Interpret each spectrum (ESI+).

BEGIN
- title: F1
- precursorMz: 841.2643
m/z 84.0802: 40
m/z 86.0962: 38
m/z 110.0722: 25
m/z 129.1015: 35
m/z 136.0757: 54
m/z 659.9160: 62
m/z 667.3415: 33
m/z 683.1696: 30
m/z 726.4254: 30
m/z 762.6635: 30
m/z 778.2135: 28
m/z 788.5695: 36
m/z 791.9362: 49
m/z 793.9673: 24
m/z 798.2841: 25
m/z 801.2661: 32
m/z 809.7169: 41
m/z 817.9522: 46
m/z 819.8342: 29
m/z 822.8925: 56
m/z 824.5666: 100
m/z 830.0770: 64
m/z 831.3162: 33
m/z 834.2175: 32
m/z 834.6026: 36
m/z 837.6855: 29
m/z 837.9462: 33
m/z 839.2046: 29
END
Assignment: Fragments with one fitting formula: 86.0962 C5H12N+, 84.0802 C5H10N+. The spectrum may be mixed. Elutes at 9.8 min. CE 15.

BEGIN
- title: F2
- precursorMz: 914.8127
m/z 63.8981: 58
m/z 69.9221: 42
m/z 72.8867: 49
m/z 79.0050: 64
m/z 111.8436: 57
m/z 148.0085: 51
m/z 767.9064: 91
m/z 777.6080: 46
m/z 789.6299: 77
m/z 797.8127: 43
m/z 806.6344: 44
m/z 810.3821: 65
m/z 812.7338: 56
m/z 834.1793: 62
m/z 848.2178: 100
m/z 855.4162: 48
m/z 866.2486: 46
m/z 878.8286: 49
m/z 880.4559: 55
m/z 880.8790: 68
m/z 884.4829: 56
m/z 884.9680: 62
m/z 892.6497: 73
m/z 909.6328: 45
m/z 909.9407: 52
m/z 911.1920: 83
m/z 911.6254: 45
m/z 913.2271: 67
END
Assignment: Ion formula probably C58H108NO6+. Much of the strong signal is not assigned to this ion. The spectrum may be mixed. Elutes at 9.9 min. CE 15.

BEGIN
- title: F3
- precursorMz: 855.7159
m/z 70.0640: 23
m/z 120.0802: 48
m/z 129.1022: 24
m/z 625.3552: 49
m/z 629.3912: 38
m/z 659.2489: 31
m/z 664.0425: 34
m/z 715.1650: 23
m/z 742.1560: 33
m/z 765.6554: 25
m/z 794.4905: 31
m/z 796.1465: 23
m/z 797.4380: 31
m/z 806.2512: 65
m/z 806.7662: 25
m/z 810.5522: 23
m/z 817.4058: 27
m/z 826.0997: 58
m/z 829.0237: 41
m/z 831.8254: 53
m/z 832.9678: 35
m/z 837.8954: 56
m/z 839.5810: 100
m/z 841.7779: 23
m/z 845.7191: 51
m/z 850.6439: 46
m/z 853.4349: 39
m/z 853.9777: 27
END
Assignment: Fragments with one fitting formula: 70.0640 C4H8N+. The spectrum may be mixed. Elutes at 9.9 min. CE 15.

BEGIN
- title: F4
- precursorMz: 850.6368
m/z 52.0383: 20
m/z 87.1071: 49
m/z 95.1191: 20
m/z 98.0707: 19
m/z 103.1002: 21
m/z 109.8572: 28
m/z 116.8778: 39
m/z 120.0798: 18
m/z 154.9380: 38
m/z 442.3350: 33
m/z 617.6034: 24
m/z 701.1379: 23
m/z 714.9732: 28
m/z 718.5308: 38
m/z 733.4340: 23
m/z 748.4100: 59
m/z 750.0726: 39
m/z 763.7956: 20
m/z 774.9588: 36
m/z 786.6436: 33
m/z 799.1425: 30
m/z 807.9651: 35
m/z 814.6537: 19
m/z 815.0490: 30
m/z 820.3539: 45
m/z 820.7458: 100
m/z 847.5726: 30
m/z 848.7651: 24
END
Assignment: Not annotated. The spectrum may be mixed. Elutes at 9.9 min. CE 15.

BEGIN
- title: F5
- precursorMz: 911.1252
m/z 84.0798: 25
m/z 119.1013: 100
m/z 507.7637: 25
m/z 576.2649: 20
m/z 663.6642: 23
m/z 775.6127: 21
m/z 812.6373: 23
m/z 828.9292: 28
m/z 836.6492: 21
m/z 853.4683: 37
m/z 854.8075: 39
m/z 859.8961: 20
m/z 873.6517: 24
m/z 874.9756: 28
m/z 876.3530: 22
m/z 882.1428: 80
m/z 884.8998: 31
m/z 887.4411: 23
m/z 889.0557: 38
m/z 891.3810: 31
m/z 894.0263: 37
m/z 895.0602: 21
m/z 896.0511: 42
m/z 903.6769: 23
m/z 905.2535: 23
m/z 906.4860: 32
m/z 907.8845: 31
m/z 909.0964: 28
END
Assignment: Fragments with one fitting formula: 84.0798 C5H10N+. The spectrum may be mixed. Elutes at 9.9 min. CE 15.

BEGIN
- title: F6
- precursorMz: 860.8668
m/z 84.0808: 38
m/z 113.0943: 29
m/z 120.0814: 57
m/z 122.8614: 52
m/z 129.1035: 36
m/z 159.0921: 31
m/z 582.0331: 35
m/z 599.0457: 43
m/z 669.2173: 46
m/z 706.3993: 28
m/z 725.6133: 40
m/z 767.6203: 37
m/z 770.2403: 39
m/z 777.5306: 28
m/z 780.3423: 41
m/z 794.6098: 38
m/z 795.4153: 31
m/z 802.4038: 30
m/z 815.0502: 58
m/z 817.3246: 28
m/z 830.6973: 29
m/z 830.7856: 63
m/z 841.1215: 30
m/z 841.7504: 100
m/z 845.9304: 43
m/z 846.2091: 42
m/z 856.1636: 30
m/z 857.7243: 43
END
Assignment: Fragments with one fitting formula: 84.0808 C5H10N+. The spectrum may be mixed. Elutes at 10.0 min. CE 15.

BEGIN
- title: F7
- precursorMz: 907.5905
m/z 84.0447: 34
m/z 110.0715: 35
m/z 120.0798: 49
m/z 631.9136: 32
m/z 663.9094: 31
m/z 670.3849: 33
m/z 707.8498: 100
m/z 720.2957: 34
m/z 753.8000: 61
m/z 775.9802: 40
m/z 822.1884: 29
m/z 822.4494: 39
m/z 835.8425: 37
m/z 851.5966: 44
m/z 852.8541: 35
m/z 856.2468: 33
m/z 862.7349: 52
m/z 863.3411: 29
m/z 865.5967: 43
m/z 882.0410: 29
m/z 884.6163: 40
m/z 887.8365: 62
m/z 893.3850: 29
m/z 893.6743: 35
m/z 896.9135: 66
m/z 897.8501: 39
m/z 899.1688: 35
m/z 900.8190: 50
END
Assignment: Fragments with one fitting formula: 84.0447 C4H6NO+. The spectrum may be mixed. Elutes at 10.0 min. CE 15.

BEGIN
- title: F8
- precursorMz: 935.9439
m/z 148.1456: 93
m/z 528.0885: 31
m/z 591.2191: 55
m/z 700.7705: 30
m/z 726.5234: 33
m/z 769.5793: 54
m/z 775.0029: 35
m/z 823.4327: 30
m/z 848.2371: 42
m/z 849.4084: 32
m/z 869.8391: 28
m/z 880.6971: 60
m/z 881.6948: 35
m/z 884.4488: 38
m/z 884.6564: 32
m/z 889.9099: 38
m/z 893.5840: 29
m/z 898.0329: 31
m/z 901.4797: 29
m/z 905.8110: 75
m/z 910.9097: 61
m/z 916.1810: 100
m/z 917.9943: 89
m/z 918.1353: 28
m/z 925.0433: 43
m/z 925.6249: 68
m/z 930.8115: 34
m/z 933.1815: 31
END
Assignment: Fragments with one fitting formula: 148.1456 C6H18N3O+. The spectrum may be mixed. Elutes at 10.3 min. CE 15.

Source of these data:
Instrument: Waters SYNAPT G2-S
